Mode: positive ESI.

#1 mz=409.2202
71.0491 | 0.043 <C4H7O+>; 81.0698 | 0.060 <C6H9+>; 83.0490 | 0.052 <C5H7O+>; 83.0854 | 0.049 <C6H11+>; 85.0646 | 0.041 <C5H9O+>; 93.0698 | 0.050 <C7H9+>; 95.0490 | 0.041 <C6H7O+>; 95.0854 | 0.065 <C7H11+>; 97.0647 | 0.042 <C6H9O+>; 99.0440 | 0.090 <C5H7O2+>; 107.0853 | 0.064 <C8H11+>; 109.0646 | 0.052 <C7H9O+>; 109.1009 | 0.047 <C8H13+>; 111.0803 | 0.048 <C7H11O+>; 119.0854 | 0.038 <C9H11+>; 121.0396 | 0.063; 121.1008 | 0.046 <C9H13+>; 123.0804 | 0.057 <C8H11O+>; 125.0959 | 0.069 <C8H13O+>; 135.0802 | 0.044 <C9H11O+>; 137.0961 | 0.046 <C9H13O+>; 139.0500 | 0.136; 140.0539 | 0.052; 149.0959 | 0.043 <C10H13O+>; 205.1218 | 0.049 <C13H17O2+>; 223.1319 | 0.040 <C13H19O3+>; 391.2084 | 0.060 <C20H32NaO6+>; 409.2174 | 1.000 <C20H34NaO7+ precursor>
-> Likely formula C20H34O7 ([M+Na]+, ion C20H34NaO7+). This scan alone may not settle the call. tR 285 s.

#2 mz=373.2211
55.0545 | 0.156 <C4H7+>; 67.0543 | 0.124 <C5H7+>; 69.0699 | 0.222 <C5H9+>; 81.0698 | 0.177 <C6H9+>; 83.0491 | 0.206 <C5H7O+>; 83.0855 | 0.175 <C6H11+>; 93.0699 | 0.157 <C7H9+>; 95.0855 | 0.222 <C7H11+>; 97.0648 | 0.122 <C6H9O+>; 101.0597 | 0.383 <C5H9O2+>; 107.0855 | 0.170 <C8H11+>; 109.1012 | 0.137 <C8H13+>; 111.0440 | 0.677 <C6H7O2+>; 123.0803 | 0.126 <C8H11O+>; 129.0545 | 0.603 <C6H9O3+>; 135.1167 | 0.258 <C10H15+>; 147.0650 | 0.329 <C6H11O4+>; 153.1273 | 0.242 <C10H17O+>; 171.1378 | 0.117 <C10H19O2+>; 184.1329 | 0.168; 200.1644 | 1.000; 201.1675 | 0.173; 203.1067 | 0.586 <C13H15O2+>; 204.1099 | 0.128; 230.1386 | 0.363; 331.1899 | 0.975; 332.1933 | 0.348; 373.2198 | 0.409 <C19H33O7+ precursor>
-> Best ion formula, uncertain: C19H33O7+. This scan alone may not settle the call. tR 289 s.

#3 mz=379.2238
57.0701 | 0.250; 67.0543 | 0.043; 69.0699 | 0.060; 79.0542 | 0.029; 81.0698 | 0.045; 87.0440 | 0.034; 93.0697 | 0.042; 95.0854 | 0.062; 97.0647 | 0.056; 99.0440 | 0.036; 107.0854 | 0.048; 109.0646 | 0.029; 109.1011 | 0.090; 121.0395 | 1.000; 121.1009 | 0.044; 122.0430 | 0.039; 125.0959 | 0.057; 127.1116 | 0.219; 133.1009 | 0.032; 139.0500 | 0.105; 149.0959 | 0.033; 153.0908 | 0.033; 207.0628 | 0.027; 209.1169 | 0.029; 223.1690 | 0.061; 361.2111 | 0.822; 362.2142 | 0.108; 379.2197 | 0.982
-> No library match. No formula scored well. Low-mass fragments fit 139.0500 C6H7N2O2+, 127.1116 C8H15O+, 125.0959 C8H13O+, 109.1011 C8H13+, 97.0647 C6H9O+, 95.0854 C7H11+, 69.0699 C5H9+, 57.0701 C4H9+. tR 292 s.

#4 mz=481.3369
55.0545 | 0.040 <C4H7+>; 57.0337 | 0.171 <C3H5O+>; 59.0493 | 0.671 <C3H7O+>; 69.0699 | 0.089 <C5H9+>; 71.0855 | 0.040; 81.0698 | 0.082 <C6H9+>; 83.0490 | 0.044 <C5H7O+>; 87.0440 | 0.081 <C4H7O2+>; 89.0596 | 0.041 <C4H9O2+>; 93.0698 | 0.046 <C7H9+>; 95.0854 | 0.070 <C7H11+>; 97.0647 | 0.285 <C6H9O+>; 99.0440 | 0.056 <C5H7O2+>; 99.0803 | 0.067 <C6H11O+>; 107.0854 | 0.058 <C8H11+>; 109.0647 | 0.045 <C7H9O+>; 109.1010 | 0.044 <C8H13+>; 115.0752 | 1.000 <C6H11O2+>; 117.0908 | 0.200 <C6H13O2+>; 121.0395 | 0.058; 121.1010 | 0.051 <C9H13+>; 123.0415 | 0.054; 123.0803 | 0.041 <C8H11O+>; 125.0960 | 0.079 <C8H13O+>; 137.0596 | 0.154 <C8H9O2+>; 139.0500 | 0.161; 175.1304 | 0.053; 463.2602 | 0.047
-> Best ion formula, uncertain: C24H49O9+. Another ion of the same compound would help confirm this. tR 302 s.

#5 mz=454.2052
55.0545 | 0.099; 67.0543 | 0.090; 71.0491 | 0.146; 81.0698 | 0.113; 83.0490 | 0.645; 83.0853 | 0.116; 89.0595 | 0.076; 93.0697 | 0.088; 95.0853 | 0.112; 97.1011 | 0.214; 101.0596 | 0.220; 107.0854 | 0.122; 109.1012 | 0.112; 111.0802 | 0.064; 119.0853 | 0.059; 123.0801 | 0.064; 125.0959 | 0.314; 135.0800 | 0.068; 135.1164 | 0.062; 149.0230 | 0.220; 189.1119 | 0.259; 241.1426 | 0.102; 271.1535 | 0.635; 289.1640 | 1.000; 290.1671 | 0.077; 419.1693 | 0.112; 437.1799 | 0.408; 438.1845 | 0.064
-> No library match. Formula candidates: C22H32NO9+ 0.29. Mass differences fit NH3 to 437.1799, H2O + NH3 to 419.1693. Low-mass fragments fit 135.1164 C10H15+, 135.0800 C9H11O+, 125.0959 C8H13O+, 123.0801 C8H11O+, 119.0853 C9H11+, 111.0802 C7H11O+, 109.1012 C8H13+, 107.0854 C8H11+, 101.0596 C5H9O2+, 97.1011 C7H13+, 95.0853 C7H11+, 93.0697 C7H9+, 89.0595 C4H9O2+, 83.0853 C6H11+, 83.0490 C5H7O+, 81.0698 C6H9+, 71.0491 C4H7O+, 67.0543 C5H7+, 55.0545 C4H7+. tR 308 s.

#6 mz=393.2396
57.0701 | 0.087 <C4H9+>; 67.0542 | 0.055 <C5H7+>; 69.0699 | 0.049 <C5H9+>; 71.0855 | 0.123 <C5H11+>; 81.0698 | 0.106 <C6H9+>; 87.0439 | 0.081 <C4H7O2+>; 93.0697 | 0.045 <C7H9+>; 95.0854 | 0.053 <C7H11+>; 97.0647 | 0.051 <C6H9O+>; 99.0439 | 0.035; 107.0853 | 0.043 <C8H11+>; 109.1010 | 0.035; 115.0388 | 0.059 <C5H7O3+>; 121.0394 | 1.000 <C6H5N2O+>; 121.1009 | 0.035; 122.0429 | 0.035; 123.1166 | 0.045 <C9H15+>; 125.0958 | 0.036; 135.1165 | 0.034; 139.0500 | 0.097 <C6H7N2O2+>; 141.1272 | 0.095 <C9H17O+>; 149.0231 | 0.090 <C8H5O3+>; 149.0957 | 0.033; 150.0263 | 0.048; 237.1844 | 0.042 <C15H25O2+>; 375.2265 | 0.765 <C21H31N2O4+>; 376.2293 | 0.111; 393.2361 | 0.928 <C21H33N2O5+ precursor>
-> Best ion formula, uncertain: C21H33N2O5+. tR 315 s.

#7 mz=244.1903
57.0701 | 0.143 <C4H9+>; 62.0602 | 0.107 <C2H8NO+>; 67.0542 | 0.025; 71.0855 | 0.189 <C5H11+>; 81.0698 | 0.079 <C6H9+>; 83.0854 | 0.022; 85.1011 | 0.111 <C6H13+>; 90.0549 | 1.000 <C3H8NO2+>; 95.0854 | 0.084 <C7H11+>; 97.1011 | 0.038; 125.0959 | 0.038; 155.1428 | 0.093 <C10H19O+>; 189.1119 | 0.035; 226.1799 | 0.029
-> Likely formula C13H25NO3 ([M+H]+, ion C13H26NO3+). Likely class: Carboxylic acids and derivatives. tR 324 s.
Ranked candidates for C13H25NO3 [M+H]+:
Ala-C10:0, CCCCCCCCCC(=O)NC(C)C(=O)O 0.24
not listed 0.76

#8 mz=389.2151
55.0545 | 0.212 <C4H7+>; 67.0543 | 0.103 <C5H7+>; 69.0699 | 0.205 <C5H9+>; 81.0698 | 0.209 <C6H9+>; 83.0490 | 0.192 <C5H7O+>; 83.0854 | 0.142 <C6H11+>; 93.0697 | 0.159 <C7H9+>; 95.0854 | 0.226 <C7H11+>; 97.0648 | 0.119 <C6H9O+>; 97.1011 | 0.094 <C7H13+>; 101.0596 | 0.814 <C5H9O2+>; 107.0854 | 0.185 <C8H11+>; 109.1011 | 0.141 <C8H13+>; 111.0439 | 1.000 <C6H7O2+>; 111.0802 | 0.103 <C7H11O+>; 121.0395 | 0.990; 121.1011 | 0.090 <C9H13+>; 125.0959 | 0.110 <C8H13O+>; 129.0544 | 0.883 <C6H9O3+>; 135.1166 | 0.393 <C10H15+>; 147.0650 | 0.688 <C6H11O4+>; 153.1272 | 0.578 <C10H17O+>; 155.1063 | 0.128 <C9H15O2+>; 171.1377 | 0.532 <C10H19O2+>; 269.1883 | 0.082; 281.1743 | 0.230 <C16H25O4+>; 299.1848 | 0.244 <C16H27O5+>; 317.1947 | 0.097 <C16H29O6+>
-> Best ion formula, uncertain: C19H33O8+. Another ion of the same compound would help confirm this. tR 325 s.

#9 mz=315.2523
57.0701 | 0.074 <C4H9+>; 67.0543 | 0.112 <C5H7+>; 69.0699 | 0.080 <C5H9+>; 71.0855 | 0.081 <C5H11+>; 81.0698 | 0.185 <C6H9+>; 83.0855 | 0.075 <C6H11+>; 85.1011 | 0.043 <C6H13+>; 93.0697 | 0.077 <C7H9+>; 95.0854 | 0.211 <C7H11+>; 97.0647 | 0.042 <C6H9O+>; 97.1011 | 0.066 <C7H13+>; 99.0440 | 0.122 <C5H7O2+>; 105.0334 | 0.145 <C7H5O+>; 107.0854 | 0.070 <C8H11+>; 109.1011 | 0.115 <C8H13+>; 111.0440 | 0.044 <C6H7O2+>; 113.0959 | 0.044 <C7H13O+>; 115.0865 | 0.050; 121.1010 | 0.118 <C9H13+>; 123.1167 | 0.055 <C9H15+>; 129.0547 | 0.052 <C6H9O3+>; 133.1010 | 0.052 <C10H13+>; 135.1167 | 0.066 <C10H15+>; 149.0596 | 1.000; 150.0630 | 0.063; 243.2105 | 0.060 <C18H27+>; 261.2211 | 0.072 <C18H29O+>; 279.2314 | 0.208 <C18H31O2+>
-> Ion formula C18H35O4+; adduct and structure open. tR 348 s.

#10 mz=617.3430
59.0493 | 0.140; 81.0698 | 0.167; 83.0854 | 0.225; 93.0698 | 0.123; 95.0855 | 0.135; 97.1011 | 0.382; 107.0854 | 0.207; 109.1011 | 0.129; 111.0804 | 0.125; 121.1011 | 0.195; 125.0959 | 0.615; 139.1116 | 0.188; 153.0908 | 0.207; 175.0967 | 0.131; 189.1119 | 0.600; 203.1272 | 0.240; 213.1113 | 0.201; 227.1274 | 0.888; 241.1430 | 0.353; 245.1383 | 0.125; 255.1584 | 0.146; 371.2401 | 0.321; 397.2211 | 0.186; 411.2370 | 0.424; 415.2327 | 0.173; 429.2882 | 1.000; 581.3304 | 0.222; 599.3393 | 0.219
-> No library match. Formula candidates: C33H49N2O9+ 0.37; C34H53N2O4S2+ 0.11. Low-mass fragments fit 139.1116 C9H15O+, 125.0959 C8H13O+, 121.1011 C9H13+, 111.0804 C7H11O+, 109.1011 C8H13+, 107.0854 C8H11+, 97.1011 C7H13+, 95.0855 C7H11+, 93.0698 C7H9+, 83.0854 C6H11+, 81.0698 C6H9+, 59.0493 C3H7O+. tR 360 s.

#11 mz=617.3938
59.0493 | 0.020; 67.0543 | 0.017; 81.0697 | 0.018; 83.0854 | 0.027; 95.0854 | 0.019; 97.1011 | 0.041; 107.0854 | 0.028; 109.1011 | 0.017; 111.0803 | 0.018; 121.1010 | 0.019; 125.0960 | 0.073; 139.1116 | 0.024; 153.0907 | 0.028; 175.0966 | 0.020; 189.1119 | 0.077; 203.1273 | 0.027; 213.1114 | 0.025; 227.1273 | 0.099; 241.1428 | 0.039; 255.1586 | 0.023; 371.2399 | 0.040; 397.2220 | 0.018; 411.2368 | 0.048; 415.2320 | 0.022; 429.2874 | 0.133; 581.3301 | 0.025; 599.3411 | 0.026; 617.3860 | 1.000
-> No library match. No formula scored well. Low-mass fragments fit 139.1116 C9H15O+, 125.0960 C8H13O+, 121.1010 C9H13+, 111.0803 C7H11O+, 109.1011 C8H13+, 107.0854 C8H11+, 97.1011 C7H13+, 95.0854 C7H11+, 83.0854 C6H11+, 81.0697 C6H9+, 67.0543 C5H7+, 59.0493 C3H7O+. tR 361 s.

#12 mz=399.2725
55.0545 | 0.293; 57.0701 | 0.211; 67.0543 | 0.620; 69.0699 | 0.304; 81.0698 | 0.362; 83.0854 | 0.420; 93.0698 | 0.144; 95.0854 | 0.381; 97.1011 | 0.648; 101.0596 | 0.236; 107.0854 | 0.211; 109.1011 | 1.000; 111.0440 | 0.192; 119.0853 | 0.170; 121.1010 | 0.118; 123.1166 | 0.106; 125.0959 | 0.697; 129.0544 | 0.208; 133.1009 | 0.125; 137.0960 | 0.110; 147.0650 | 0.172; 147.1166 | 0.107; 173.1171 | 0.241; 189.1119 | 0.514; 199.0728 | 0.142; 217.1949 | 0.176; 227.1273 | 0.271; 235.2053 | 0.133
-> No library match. Formula candidates: C22H39O6+ 0.48. Low-mass fragments fit 173.1171 C9H17O3+, 147.1166 C11H15+, 147.0650 C6H11O4+, 137.0960 C9H13O+, 133.1009 C10H13+, 129.0544 C6H9O3+, 125.0959 C8H13O+, 123.1166 C9H15+, 121.1010 C9H13+, 119.0853 C9H11+, 111.0440 C6H7O2+, 109.1011 C8H13+, 107.0854 C8H11+, 101.0596 C5H9O2+, 97.1011 C7H13+, 95.0854 C7H11+, 93.0698 C7H9+, 83.0854 C6H11+, 81.0698 C6H9+, 69.0699 C5H9+, 67.0543 C5H7+, 57.0701 C4H9+, 55.0545 C4H7+. tR 367 s.

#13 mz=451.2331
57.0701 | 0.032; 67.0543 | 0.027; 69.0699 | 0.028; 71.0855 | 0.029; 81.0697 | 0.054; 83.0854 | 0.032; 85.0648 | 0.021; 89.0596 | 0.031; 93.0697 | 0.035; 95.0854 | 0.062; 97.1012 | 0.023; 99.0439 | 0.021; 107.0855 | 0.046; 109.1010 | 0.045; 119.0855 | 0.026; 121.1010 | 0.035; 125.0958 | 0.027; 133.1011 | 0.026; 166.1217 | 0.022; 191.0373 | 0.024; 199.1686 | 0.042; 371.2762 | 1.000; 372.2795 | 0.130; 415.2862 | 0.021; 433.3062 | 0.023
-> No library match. No formula scored well. Mass differences fit SO3 to 371.2762. Low-mass fragments fit 95.0854 C7H11+, 81.0697 C6H9+. tR 375 s.

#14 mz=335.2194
57.0701 | 0.059 <C4H9+>; 69.0699 | 0.024 <C5H9+>; 71.0855 | 0.073 <C5H11+>; 81.0698 | 0.031 <C6H9+>; 83.0853 | 0.025 <C6H11+>; 85.1010 | 0.058 <C6H13+>; 89.0595 | 0.109; 93.0698 | 0.034 <C7H9+>; 95.0854 | 0.052 <C7H11+>; 97.1010 | 0.017 <C7H13+>; 99.0438 | 0.017 <C5H7O2+>; 105.0697 | 0.020 <C8H9+>; 107.0855 | 0.031 <C8H11+>; 109.1011 | 0.030 <C8H13+>; 111.0802 | 0.018 <C7H11O+>; 119.0855 | 0.022 <C9H11+>; 121.1009 | 0.025 <C9H13+>; 123.0803 | 0.027 <C8H11O+>; 125.0958 | 0.019 <C8H13O+>; 133.0859 | 0.055; 133.1008 | 0.021 <C10H13+>; 145.1005 | 0.019 <C11H13+>; 147.1168 | 0.021 <C11H15+>; 163.1115 | 0.016 <C11H15O+>; 165.0905 | 0.017 <C10H13O2+>; 195.1224 | 0.042; 317.2105 | 0.027; 335.2188 | 1.000 <C18H32NaO4+ precursor>
-> Best ion formula, uncertain: C18H32NaO4+. This spectrum alone may not be enough to confirm it. tR 379 s.

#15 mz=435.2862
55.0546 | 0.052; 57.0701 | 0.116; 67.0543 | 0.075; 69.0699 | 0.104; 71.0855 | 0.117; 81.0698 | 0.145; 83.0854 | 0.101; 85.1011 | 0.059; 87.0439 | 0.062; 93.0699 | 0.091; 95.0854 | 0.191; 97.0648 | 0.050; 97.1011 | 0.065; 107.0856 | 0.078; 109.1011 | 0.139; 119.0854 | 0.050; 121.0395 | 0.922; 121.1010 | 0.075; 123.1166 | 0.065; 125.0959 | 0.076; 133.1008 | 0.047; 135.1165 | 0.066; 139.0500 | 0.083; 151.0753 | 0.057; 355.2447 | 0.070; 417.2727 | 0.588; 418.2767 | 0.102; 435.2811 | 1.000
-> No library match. No formula scored well. Low-mass fragments fit 151.0753 C9H11O2+, 139.0500 C6H7N2O2+, 135.1165 C10H15+, 133.1008 C10H13+, 125.0959 C8H13O+, 123.1166 C9H15+, 121.1010 C9H13+, 119.0854 C9H11+, 109.1011 C8H13+, 107.0856 C8H11+, 97.1011 C7H13+, 97.0648 C6H9O+, 95.0854 C7H11+, 93.0699 C7H9+, 87.0439 C4H7O2+, 85.1011 C6H13+, 83.0854 C6H11+, 81.0698 C6H9+, 71.0855 C5H11+, 69.0699 C5H9+, 67.0543 C5H7+, 57.0701 C4H9+, 55.0546 C4H7+. tR 379 s.

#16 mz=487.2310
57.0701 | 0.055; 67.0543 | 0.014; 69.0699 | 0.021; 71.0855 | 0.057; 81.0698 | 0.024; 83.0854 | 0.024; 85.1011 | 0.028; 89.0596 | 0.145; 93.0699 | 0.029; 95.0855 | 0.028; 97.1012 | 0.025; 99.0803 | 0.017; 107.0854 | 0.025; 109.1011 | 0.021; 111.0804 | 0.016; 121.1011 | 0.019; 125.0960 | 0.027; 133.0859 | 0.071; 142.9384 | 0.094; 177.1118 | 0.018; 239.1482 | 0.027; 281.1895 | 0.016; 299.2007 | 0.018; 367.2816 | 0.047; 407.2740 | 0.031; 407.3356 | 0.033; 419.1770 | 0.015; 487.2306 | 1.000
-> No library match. No formula scored well. Mass differences fit SO3 to 407.2740. Low-mass fragments fit 133.0859 C6H13O3+, 125.0960 C8H13O+, 121.1011 C9H13+, 111.0804 C7H11O+, 109.1011 C8H13+, 107.0854 C8H11+, 99.0803 C6H11O+, 97.1012 C7H13+, 95.0855 C7H11+, 93.0699 C7H9+, 89.0596 C4H9O2+, 85.1011 C6H13+, 83.0854 C6H11+, 81.0698 C6H9+, 71.0855 C5H11+, 69.0699 C5H9+, 67.0543 C5H7+, 57.0701 C4H9+. Possible markers: 133.0859 (polyethylene glycol unit), 89.0596 (polyethylene glycol unit). tR 396 s.

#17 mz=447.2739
55.0545 | 0.106 <C4H7+>; 57.0701 | 0.141 <C4H9+>; 67.0543 | 0.078 <C5H7+>; 69.0699 | 0.267 <C5H9+>; 71.0855 | 0.102 <C5H11+>; 81.0698 | 0.191 <C6H9+>; 83.0854 | 0.289 <C6H11+>; 85.1011 | 0.055 <C6H13+>; 89.0596 | 0.082; 93.0699 | 0.061 <C7H9+>; 95.0854 | 0.201 <C7H11+>; 97.1011 | 0.274 <C7H13+>; 107.0854 | 0.069 <C8H11+>; 109.1011 | 0.134 <C8H13+>; 111.1167 | 0.114 <C8H15+>; 119.0854 | 0.065 <C9H11+>; 121.1011 | 0.070 <C9H13+>; 123.1166 | 0.084 <C9H15+>; 133.1011 | 0.101 <C10H13+>; 135.1167 | 0.057 <C10H15+>; 147.1166 | 0.079 <C11H15+>; 149.0232 | 1.000 <C8H5O3+>; 149.1324 | 0.055 <C11H17+>; 161.1322 | 0.067 <C12H17+>; 167.0337 | 0.188 <C8H7O4+>; 245.2261 | 0.100 <C18H29+>; 263.2368 | 0.087 <C18H31O+>; 447.2701 | 0.177 <C26H39O6+ precursor>
-> Best ion formula, uncertain: C26H39O6+. tR 407 s.

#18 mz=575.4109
57.0701 | 0.028 <C4H9+>; 71.0855 | 0.027 <C5H11+>; 73.0647 | 0.005 <C4H9O+>; 85.1011 | 0.023 <C6H13+>; 87.0439 | 0.008 <C4H7O2+>; 89.0596 | 0.106 <C4H9O2+>; 121.0646 | 0.015 <C8H9O+>; 130.0863 | 0.007; 133.0858 | 0.066 <C6H13O3+>; 165.0906 | 0.010 <C10H13O2+>; 177.1119 | 0.020 <C8H17O4+>; 185.0804 | 0.006 <C9H13O4+>; 209.1172 | 0.006 <C12H17O3+>; 275.2371 | 0.008 <C19H31O+>; 283.1751 | 0.009 <C12H27O7+>; 283.2627 | 0.010 <C18H35O2+>; 319.2621 | 0.011; 320.2650 | 0.005; 403.2336 | 0.009; 479.3933 | 0.035 <C26H55O7+>; 496.4185 | 0.006; 557.4083 | 0.007; 558.4063 | 0.005; 575.4125 | 1.000 <C29H60NaO9+ precursor>
-> Tentatively CCCCCCCCCCCCCOCCOCCOCCOCCOCCOCCOCCOCCO or a related isomer (C29H60O9, [M+Na]+). Likely class: Organooxygen compounds. Another ion of the same compound would help confirm this. tR 458 s.

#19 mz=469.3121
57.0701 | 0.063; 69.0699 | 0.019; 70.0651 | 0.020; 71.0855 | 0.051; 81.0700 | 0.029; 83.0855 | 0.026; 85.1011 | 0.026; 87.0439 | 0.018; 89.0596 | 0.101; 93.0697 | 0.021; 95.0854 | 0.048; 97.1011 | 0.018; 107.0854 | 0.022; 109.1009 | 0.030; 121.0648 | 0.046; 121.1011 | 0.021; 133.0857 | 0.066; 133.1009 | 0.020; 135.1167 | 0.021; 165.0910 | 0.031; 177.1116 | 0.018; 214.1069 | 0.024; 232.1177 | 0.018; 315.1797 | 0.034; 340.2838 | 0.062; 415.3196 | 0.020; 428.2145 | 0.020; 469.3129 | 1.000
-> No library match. No formula scored well. Low-mass fragments fit 165.0910 C10H13O2+, 135.1167 C10H15+, 133.1009 C10H13+, 133.0857 C6H13O3+, 121.1011 C9H13+, 121.0648 C8H9O+, 109.1009 C8H13+, 107.0854 C8H11+, 97.1011 C7H13+, 95.0854 C7H11+, 93.0697 C7H9+, 89.0596 C4H9O2+, 87.0439 C4H7O2+, 85.1011 C6H13+, 83.0855 C6H11+, 81.0700 C6H9+, 71.0855 C5H11+, 70.0651 C4H8N+, 69.0699 C5H9+, 57.0701 C4H9+. Possible markers: 133.0857 (polyethylene glycol unit), 89.0596 (polyethylene glycol unit), 70.0651 (proline immonium). tR 464 s.

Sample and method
Source given for the study: built environment
Mass spectrometer: Q Exactive
Method: C18 positive ESI Q Exactive Plus
Material: metal surface swab
Setting: teaching building
Extract: 50% ethanol
Surface location: stair_handrail
Title: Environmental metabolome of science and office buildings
